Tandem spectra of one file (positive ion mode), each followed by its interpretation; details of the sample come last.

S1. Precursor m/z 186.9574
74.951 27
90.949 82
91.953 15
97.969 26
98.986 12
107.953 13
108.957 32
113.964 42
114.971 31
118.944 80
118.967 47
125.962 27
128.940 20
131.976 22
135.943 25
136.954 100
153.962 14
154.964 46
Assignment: Likely inorganic or metal-containing ion. Retention 0.2 min.

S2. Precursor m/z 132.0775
86.070 5 C3H8N3+
86.097 15
86.993 9
87.056 10 C3H7N2O+
87.079 8
90.055 100 C3H8NO2+
91.058 5
105.004 7
114.067 6 C4H8N3O+
123.015 5
132.077 45 C4H10N3O2+ precursor
Assignment: Tentatively Creatine, CN(CC(=O)O)C(=N)N (C4H9N3O2, [M+H]+). This scan alone may not settle the call. Retention 0.3 min.
Candidates for C4H9N3O2 [M+H]+, with the chance of each: Creatine, CN(CC(=O)O)C(=N)N 66% | 2-carbamimidamidopropanoic acid, CC(NC(=N)N)C(=O)O 4% | not listed 30%

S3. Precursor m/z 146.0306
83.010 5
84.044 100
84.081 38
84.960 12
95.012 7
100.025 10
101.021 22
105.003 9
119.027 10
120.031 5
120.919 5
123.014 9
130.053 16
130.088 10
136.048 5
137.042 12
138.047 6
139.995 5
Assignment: No confident formula. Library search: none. Retention 0.4 min.

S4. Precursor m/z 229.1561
96.081 10 C6H10N+
114.054 11 C5H8NO2+
124.075 8 C7H10NO+
127.024 4
134.980 4
142.088 64 C7H12NO2+
143.089 8
161.028 4
181.981 4
183.994 11
184.013 10
185.055 5
186.011 9
200.992 4
201.019 4
204.025 6
214.051 4
229.156 100 C11H21N2O3+ precursor
Assignment: Tentatively Tmap, CC(C(=O)N1CCCC1C(=O)[O-])[N+](C)(C)C (C11H21N2O3, [M]+). This scan alone may not settle the call. Retention 0.4 min.
Candidates for C11H20N2O3 [M]+, with the chance of each: Tmap, CC(C(=O)N1CCCC1C(=O)[O-])[N+](C)(C)C 63% | not listed 37%

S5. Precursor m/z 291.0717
120.080 19
128.065 16
153.007 18
159.028 100 C5H4N4NaO+
166.004 34
166.983 11
178.959 12
181.006 12
184.013 92
186.009 21
187.010 19
189.008 23
190.004 13
190.991 12
199.991 33
229.040 12
249.188 13
291.074 16
Assignment: [M+Na]+ of C10H12N4O5, probably Inosine, O=c1nc[nH]c2c1ncn2C1OC(CO)C(O)C1O. Class: Purine nucleosides. Another ion of the same compound would help confirm this. Retention 0.4 min.

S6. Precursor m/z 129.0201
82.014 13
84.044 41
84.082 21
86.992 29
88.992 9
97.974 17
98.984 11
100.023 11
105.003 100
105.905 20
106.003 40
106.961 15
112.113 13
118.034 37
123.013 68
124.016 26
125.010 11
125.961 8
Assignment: No confident formula. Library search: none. Retention 0.4 min.

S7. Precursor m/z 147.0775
82.010 5
84.045 100 C4H6NO+
84.082 27
85.028 13 C4H5O2+
85.084 5
105.004 10
111.015 4
112.112 6
114.973 4
119.030 9
130.050 8 C5H8NO3+
137.045 17
138.041 6
Assignment: Best ion formula, uncertain: C5H11N2O3+. Retention 0.4 min.
Candidates for C5H10N2O3 [M+H]+, with the chance of each: Glutamine, NC(=O)CCC(N)C(=O)O 10% | not listed 90%

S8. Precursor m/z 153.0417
83.014 7
86.989 6
90.948 7
105.045 6
106.003 5 C4N3O+
106.995 7
109.048 6
110.035 100 C4H4N3O+
111.036 6
123.016 9
125.016 10
125.958 6
129.022 7
131.974 12
135.028 8
136.015 7
137.011 8 C4HN4O2+
153.041 50 C5H5N4O2+ precursor
Assignment: Likely formula C5H4N4O2 ([M+H]+, ion C5H5N4O2+). Retention 0.5 min.
Candidates for C5H4N4O2 [M+H]+, with the chance of each: Oxypurinol, O=c1nc2[nH][nH]cc-2c(=O)[nH]1 9% | 3-hydroxy-7H-purin-6-one, O=c1ncn(O)c2nc[nH]c12 4% | not listed 87%

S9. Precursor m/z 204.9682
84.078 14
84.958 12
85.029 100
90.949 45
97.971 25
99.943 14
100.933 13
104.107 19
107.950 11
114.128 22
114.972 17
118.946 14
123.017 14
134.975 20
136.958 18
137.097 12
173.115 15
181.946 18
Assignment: No confident formula. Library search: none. Retention 0.6 min.

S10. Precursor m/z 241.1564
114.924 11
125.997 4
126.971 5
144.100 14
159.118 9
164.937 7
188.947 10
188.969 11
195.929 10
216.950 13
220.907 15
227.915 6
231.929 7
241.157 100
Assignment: Best ion formula, uncertain: C12H21N2O3+. This scan alone may not settle the call. Retention 0.6 min.

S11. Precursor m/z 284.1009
82.041 16 C3H4N3+
87.046 16
93.071 29 C7H9+
110.035 19 C4H4N3O+
120.082 15 C8H10N+
136.057 21
140.985 18
152.059 100
153.039 98
160.992 18
161.008 16
169.986 23
177.131 18
181.967 22
203.114 17
214.930 18
235.921 20
237.038 21
Assignment: [M+H]+ of C10H13N5O5; a weak lead is Guanosine, Nc1nc2c(ncn2C2OC(CO)C(O)C2O)c(=O)[nH]1 or something close to it. Class: Purine nucleosides. Retention 0.7 min.
Candidates for C10H13N5O5 [M+H]+, with the chance of each: Guanosine, Nc1nc2c(ncn2C2OC(CO)C(O)C2O)c(=O)[nH]1 26% | 7-beta-Ribofuranosylguanine, Nc1nc2ncn(C3OC(CO)C(O)C3O)c2c(=O)[nH]1 4% | not listed 70%

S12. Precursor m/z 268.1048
119.035 11
136.062 100 C5H6N5+ protonated adenine
137.046 54 C5H5N4O+
Assignment: [M+H]+ of C10H13N5O4, probably Adenosine, Nc1ncnc2c1ncn2C1OC(CO)C(O)C1O. Class: Purine nucleosides. Retention 0.8 min.
Candidates for C10H13N5O4 [M+H]+, with the chance of each: Adenosine, Nc1ncnc2c1ncn2C1OC(CO)C(O)C1O 84% | not listed 16%

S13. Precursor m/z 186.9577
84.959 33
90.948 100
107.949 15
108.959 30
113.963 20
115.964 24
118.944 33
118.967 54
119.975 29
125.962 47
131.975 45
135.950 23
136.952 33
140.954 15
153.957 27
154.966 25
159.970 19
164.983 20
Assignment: Likely inorganic or metal-containing ion. This scan alone may not settle the call. Retention 0.8 min.

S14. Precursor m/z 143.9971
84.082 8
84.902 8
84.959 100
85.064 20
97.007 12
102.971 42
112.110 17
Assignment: Likely inorganic or metal-containing ion. This scan alone may not settle the call. Retention 0.8 min.

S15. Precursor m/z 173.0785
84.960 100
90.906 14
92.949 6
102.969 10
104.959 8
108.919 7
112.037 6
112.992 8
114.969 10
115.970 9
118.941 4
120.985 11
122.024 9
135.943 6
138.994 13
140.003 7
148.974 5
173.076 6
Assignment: Likely inorganic or metal-containing ion. This scan alone may not settle the call. Retention 1.0 min.

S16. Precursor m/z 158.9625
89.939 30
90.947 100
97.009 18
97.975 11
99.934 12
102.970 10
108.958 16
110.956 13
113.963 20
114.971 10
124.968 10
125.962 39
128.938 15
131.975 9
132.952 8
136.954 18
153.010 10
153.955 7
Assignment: Likely inorganic or metal-containing ion. This scan alone may not settle the call. Retention 1.1 min.

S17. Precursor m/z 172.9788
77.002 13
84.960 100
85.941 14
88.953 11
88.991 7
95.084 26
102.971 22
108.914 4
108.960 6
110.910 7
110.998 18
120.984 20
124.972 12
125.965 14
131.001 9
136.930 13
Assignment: Likely inorganic or metal-containing ion. This scan alone may not settle the call. Retention 1.1 min.

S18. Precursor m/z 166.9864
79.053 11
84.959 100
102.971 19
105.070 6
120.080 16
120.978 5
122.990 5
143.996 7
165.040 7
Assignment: Likely inorganic or metal-containing ion. Retention 1.3 min.

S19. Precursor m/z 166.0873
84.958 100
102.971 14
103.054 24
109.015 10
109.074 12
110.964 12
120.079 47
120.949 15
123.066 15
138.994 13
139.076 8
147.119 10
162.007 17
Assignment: Ion formula C9H12NO2+; adduct and structure open. Some main peaks are unassigned, so the spectrum may be mixed. Retention 1.3 min.

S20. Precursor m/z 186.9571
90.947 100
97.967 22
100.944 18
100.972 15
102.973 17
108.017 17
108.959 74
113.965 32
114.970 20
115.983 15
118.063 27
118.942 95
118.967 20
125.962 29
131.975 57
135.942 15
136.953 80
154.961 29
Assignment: Likely inorganic or metal-containing ion. Retention 1.3 min.

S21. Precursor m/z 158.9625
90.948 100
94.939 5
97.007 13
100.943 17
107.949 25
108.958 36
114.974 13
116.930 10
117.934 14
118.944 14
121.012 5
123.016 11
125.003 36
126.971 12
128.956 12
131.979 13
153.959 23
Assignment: Likely inorganic or metal-containing ion. Retention 1.5 min.

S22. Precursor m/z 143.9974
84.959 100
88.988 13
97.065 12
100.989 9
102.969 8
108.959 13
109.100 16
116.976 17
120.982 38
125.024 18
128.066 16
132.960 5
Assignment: Likely inorganic or metal-containing ion. Retention 1.7 min.

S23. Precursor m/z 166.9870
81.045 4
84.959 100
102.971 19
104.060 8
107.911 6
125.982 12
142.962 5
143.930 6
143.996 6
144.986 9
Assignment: Likely inorganic or metal-containing ion. Retention 1.8 min.

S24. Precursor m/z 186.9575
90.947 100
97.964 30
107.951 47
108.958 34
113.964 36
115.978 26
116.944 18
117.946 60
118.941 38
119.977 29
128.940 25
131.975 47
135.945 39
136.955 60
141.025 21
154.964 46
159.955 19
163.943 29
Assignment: Likely inorganic or metal-containing ion. This scan alone may not settle the call. Retention 1.8 min.

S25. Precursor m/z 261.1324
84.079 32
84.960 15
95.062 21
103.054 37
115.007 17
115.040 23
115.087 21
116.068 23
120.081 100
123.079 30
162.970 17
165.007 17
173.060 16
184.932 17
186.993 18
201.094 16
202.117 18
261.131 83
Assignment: By mass alone: 115.087 C5H11N2O+. No confident formula. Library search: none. Retention 2.3 min.

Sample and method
Organism: Mus musculus
Acquired on: maXis
Preparation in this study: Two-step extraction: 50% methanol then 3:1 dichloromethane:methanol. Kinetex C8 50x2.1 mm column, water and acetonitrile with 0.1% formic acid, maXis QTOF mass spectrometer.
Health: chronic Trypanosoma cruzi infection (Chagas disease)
Material: heart tissue
Dataset: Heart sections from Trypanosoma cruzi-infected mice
